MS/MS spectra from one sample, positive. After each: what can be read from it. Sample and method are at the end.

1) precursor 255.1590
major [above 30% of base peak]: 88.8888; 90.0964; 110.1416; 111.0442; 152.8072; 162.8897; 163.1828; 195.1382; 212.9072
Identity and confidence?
Tentative composition C14H23O4+. This scan alone may not settle the call. Much of the strong signal is not assigned to this ion. The spectrum may be mixed. tR 8.2 min. CE 30.

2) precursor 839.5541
major [above 30% of base peak]: 184.0732 [C5H15NO4P+]
moderate [5-30%]: 185.0765; 623.5056
minor [below 5%]: 102.0546 [C4H8NO2+]; 124.9175; 130.0414; 233.2721; 322.1384; 785.9073
What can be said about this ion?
Tentative composition C45H80N2O10P+. Another ion of the same compound would help confirm this. (p = 0.68). tR 8.2 min. CE 30.

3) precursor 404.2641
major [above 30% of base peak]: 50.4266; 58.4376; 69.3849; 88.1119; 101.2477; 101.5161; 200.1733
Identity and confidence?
Tentative composition C20H38NO7+. Another ion of the same compound would help confirm this. Much of the strong signal is not assigned to this ion. tR 8.2 min. CE 30.

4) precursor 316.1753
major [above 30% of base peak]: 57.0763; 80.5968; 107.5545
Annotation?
Ion formula C15H26NO6+; adduct and structure open. This scan alone may not settle the call. Much of the strong signal is not assigned to this ion. The spectrum may be mixed. tR 8.2 min. CE 30.

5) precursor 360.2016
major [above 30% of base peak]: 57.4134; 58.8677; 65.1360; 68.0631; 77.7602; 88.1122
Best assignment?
Tentative composition C17H30NO7+. This scan alone may not settle the call. Much of the strong signal is not assigned to this ion. The spectrum may be mixed. tR 8.2 min. CE 30.

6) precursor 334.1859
major [above 30% of base peak]: 64.9196; 69.0700 [C5H9+]; 97.0646 [C6H9O+]; 101.0598 [C5H9O2+]; 111.0800 [C7H11O+]; 122.9213; 123.0803 [C8H11O+]; 131.0700 [C6H11O3+]; 159.8844; 186.0765 [C8H12NO4+]; 237.7538
Identity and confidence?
Ion formula C15H28NO7+; adduct and structure open. This scan alone may not settle the call. (p = 0.95). tR 8.2 min. CE 30.

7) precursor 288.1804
major [above 30% of base peak]: 88.0756 [C4H10NO+]; 106.0858 [C4H12NO2+]
moderate [5-30%]: 84.9468; 94.0439; 96.1306; 129.8479; 146.9626; 227.2004; 263.9433
What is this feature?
Tentative composition C14H26NO5+. This scan alone may not settle the call. (p = 0.89) The spectrum may be mixed. tR 8.2 min. CE 30.

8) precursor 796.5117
major [above 30% of base peak]: 184.0731 [C5H15NO4P+]; 185.0770
moderate [5-30%]: 86.0968 [C5H12N+]; 146.9810; 155.0104 [C3H8O5P+]; 161.1323 [C12H17+]; 186.0782; 286.8643; 339.2896 [C21H39O3+]; 603.4310; 623.5041 [C37H70NO4P+•]
What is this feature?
Likely formula C43H74NO10P ([M+H]+, ion C43H75NO10P+). (p = 0.72). tR 8.2 min. CE 30.

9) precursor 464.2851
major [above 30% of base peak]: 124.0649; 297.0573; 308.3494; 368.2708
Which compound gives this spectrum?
Tentative composition C22H42NO9+. Another ion of the same compound would help confirm this. Much of the strong signal is not assigned to this ion. The spectrum may be mixed. tR 8.2 min. CE 30.

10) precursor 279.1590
major [above 30% of base peak]: 149.0231 [C8H5O3+]
moderate [5-30%]: 123.0797 [C8H11O+]
minor [below 5%]: 57.0698 [C4H9+]; 65.0013 [C4HO+]; 105.1448; 199.0785
What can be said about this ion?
[M+H]+ of C16H22O4; a weak lead is Dibutyl phthalate, CCCCOC(=O)c1ccccc1C(=O)OCCCC or something close to it. (p = 0.55). tR 8.2 min. CE 30.
Ranked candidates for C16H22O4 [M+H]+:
Dibutyl phthalate, CCCCOC(=O)c1ccccc1C(=O)OCCCC: 0.55
Diisobutyl phthalate, CC(C)COC(=O)c1ccccc1C(=O)OCC(C)C: 0.06
Octyl hydrogen phthalate, CCCCCCCCOC(=O)c1ccccc1C(=O)O: 0.03
other: 0.36

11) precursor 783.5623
major [above 30% of base peak]: 184.0732 [C5H15NO4P+]; 185.0767
moderate [5-30%]: 186.0775
Annotation?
Tentative composition C43H80N2O8P+. tR 8.2 min. CE 30.

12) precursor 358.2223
major [above 30% of base peak]: 88.1125 [C5H14N+]; 102.1277 [C6H16N+]; 105.8658; 195.9397
What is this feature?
Tentative composition C18H32NO6+. Another ion of the same compound would help confirm this. (p = 0.83). tR 8.2 min. CE 30.

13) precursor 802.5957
major [above 30% of base peak]: 146.9816; 184.0732 [C5H15NO4P+]; 619.4695 [C34H68O7P+]
moderate [5-30%]: 86.0964 [C5H12N+]; 597.4865; 620.4730; 743.4587
What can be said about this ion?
Likely the lipid PC 36:2;O (C44H84NO9P, [M+H]+). This scan alone may not settle the call. (p = 0.87) The spectrum may be mixed. tR 8.2 min. CE 30.

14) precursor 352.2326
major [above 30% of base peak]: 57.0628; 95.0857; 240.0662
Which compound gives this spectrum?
Tentative composition C16H34NO7+. Another ion of the same compound would help confirm this. tR 8.2 min. CE 30.

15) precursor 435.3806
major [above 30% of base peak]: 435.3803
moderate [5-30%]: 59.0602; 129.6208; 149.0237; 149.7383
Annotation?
Tentative composition C26H52NaO3+. Another ion of the same compound would help confirm this. tR 8.2 min. CE 30.

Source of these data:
Instrument: Thermo Orbitrap ID-X Tribrid
Sample: run type: pooled QC; method: positive mode lipidomics, C18; chromatography: Reversed phase; Thermo Accucore Vanquish C18+ UHPLC (100 x 2.1mm, 1.5um); material: Worms
Title: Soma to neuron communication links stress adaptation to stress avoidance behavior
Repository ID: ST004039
